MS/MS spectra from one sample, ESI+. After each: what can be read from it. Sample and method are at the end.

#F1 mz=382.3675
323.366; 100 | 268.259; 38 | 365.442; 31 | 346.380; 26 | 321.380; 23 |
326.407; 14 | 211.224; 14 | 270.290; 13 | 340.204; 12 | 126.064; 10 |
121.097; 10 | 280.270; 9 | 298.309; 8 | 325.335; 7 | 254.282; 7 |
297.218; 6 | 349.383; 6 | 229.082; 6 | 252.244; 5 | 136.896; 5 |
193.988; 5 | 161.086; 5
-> Best ion formula, uncertain: C24H48NO2+. Much of the strong signal is not assigned to this ion. Observed at 2476 s.

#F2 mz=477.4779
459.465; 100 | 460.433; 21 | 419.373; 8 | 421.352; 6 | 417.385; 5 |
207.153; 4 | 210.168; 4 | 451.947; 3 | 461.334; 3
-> Best ion formula, uncertain: C31H61N2O+. Observed at 2601 s.

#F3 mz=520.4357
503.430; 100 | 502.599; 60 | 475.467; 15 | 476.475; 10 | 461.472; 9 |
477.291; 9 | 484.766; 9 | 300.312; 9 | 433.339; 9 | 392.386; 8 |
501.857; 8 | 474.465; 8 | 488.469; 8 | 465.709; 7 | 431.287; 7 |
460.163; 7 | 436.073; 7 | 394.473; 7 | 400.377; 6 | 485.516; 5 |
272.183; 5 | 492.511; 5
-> Best ion formula, uncertain: C32H58NO4+. Observed at 2608 s.

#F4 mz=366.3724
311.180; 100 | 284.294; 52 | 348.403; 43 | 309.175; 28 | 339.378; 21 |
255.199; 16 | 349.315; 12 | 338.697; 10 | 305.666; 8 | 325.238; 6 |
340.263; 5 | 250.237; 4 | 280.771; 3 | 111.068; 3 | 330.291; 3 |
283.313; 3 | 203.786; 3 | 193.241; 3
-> Ion formula C24H48NO+; adduct and structure open. A better scan would help confirm this. Observed at 2639 s.

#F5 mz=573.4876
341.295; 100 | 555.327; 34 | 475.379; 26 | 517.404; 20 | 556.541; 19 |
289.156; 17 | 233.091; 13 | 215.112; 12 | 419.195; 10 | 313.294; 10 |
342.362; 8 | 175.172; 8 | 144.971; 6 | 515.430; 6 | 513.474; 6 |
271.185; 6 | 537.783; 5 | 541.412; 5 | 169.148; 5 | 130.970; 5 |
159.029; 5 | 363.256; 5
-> Best ion formula, uncertain: C37H65O4+. A better scan would help confirm this. Much of the strong signal is not assigned to this ion. Observed at 2642 s.

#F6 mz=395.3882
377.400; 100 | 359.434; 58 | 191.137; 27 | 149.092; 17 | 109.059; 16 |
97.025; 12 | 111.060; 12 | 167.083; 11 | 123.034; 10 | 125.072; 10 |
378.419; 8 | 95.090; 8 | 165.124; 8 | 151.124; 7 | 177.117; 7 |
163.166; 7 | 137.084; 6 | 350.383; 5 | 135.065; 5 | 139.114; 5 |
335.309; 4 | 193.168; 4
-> Ion formula C26H51O2+; adduct and structure open. A better scan would help confirm this. Much of the strong signal is not assigned to this ion. Observed at 2733 s.

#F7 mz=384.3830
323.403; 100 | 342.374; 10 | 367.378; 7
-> Ion formula C24H50NO2+; adduct and structure open. Much of the strong signal is not assigned to this ion. Observed at 2766 s.

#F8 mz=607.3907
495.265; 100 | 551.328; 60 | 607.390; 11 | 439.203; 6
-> C38H56O4P+; most likely C38H55O4P as [M+H]+. No structure assigned. Observed at 2793 s.
Ranked candidates for C38H55O4P [M+H]+: 16% CC(C)(C)c1ccc(OP(=O)(Oc2ccc(C(C)(C)C)cc2C(C)(C)C)Oc2ccc(C(C)(C)C)cc2C(C)(C)C)cc1 (in silico) | 4% (2-tert-butylphenyl) bis(2,4-ditert-butylphenyl) phosphate, CC(C)(C)c1ccc(OP(=O)(Oc2ccccc2C(C)(C)C)Oc2ccc(C(C)(C)C)cc2C(C)(C)C)c(C(C)(C)C)c1 | 80% not listed

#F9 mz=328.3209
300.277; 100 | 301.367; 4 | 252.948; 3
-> Ion formula C20H42NO2+; adduct and structure open. Much of the strong signal is not assigned to this ion. Observed at 2816 s.

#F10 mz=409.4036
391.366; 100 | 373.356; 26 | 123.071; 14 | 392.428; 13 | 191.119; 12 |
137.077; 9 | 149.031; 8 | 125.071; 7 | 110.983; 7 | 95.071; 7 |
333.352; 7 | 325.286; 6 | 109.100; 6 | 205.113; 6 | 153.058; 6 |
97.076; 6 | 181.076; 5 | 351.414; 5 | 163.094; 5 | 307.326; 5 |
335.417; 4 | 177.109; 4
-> Ion formula C27H53O2+; adduct and structure open. A better scan would help confirm this. Much of the strong signal is not assigned to this ion. Observed at 2832 s.

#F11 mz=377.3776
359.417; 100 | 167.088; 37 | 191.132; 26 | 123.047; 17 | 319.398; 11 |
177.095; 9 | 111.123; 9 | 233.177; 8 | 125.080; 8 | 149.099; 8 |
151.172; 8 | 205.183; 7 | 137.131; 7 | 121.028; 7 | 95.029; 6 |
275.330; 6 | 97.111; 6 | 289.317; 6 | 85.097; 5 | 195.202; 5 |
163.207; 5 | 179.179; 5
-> Best ion formula, uncertain: C26H49O+. A better scan would help confirm this. Much of the strong signal is not assigned to this ion. Observed at 2891 s.

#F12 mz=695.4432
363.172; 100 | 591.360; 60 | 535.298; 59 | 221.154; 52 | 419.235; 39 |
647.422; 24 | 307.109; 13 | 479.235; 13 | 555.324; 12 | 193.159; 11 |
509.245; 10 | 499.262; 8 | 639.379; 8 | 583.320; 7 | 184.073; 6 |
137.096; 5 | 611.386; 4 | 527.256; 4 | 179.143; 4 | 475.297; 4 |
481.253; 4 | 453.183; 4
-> Tentative formulas, best first: C42H64O6P+, score 0.29. Small ions: 137.096 C9H13O+. Observed at 2983 s.

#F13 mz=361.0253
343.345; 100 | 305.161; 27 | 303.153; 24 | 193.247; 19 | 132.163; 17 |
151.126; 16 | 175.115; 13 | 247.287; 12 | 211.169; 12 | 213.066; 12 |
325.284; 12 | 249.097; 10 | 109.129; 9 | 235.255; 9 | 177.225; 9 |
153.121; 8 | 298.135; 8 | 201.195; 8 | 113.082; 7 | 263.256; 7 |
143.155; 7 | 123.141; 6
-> Small ions: 143.155 C8H19N2+, 113.082 C4H9N4+. Observed at 3067 s.

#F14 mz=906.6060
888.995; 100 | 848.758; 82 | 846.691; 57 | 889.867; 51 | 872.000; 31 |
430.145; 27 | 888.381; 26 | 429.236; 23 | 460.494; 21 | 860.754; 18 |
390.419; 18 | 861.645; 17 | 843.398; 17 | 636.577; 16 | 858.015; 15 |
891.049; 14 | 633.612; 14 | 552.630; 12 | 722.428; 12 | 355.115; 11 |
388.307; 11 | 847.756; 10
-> Best ion formula, uncertain: C47H89NO13P+. Much of the strong signal is not assigned to this ion. Observed at 3157 s.

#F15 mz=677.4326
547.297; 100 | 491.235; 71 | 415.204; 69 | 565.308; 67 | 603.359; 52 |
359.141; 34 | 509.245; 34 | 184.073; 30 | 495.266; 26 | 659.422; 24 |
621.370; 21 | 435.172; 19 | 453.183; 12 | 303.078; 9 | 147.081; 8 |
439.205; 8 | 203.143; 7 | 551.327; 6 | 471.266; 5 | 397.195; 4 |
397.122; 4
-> Best ion formula, uncertain: C42H62O5P+. Observed at 3171 s.

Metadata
Organism or sample type: Homo sapiens
MS platform: LTQ Orbitrap Velos
Study design: Primary human lung fibroblasts were infected with recombinant MERS coronavirus (icMERS-CoV) or mock-infected, and cells were collected over a 0 to 48 h time course for lipidomics. The design compares infected with time-matched mock cells, with five replicates per condition.
Treatment: icMERS-CoV infection
Time: 0 h
Material: primary lung fibroblasts
Method: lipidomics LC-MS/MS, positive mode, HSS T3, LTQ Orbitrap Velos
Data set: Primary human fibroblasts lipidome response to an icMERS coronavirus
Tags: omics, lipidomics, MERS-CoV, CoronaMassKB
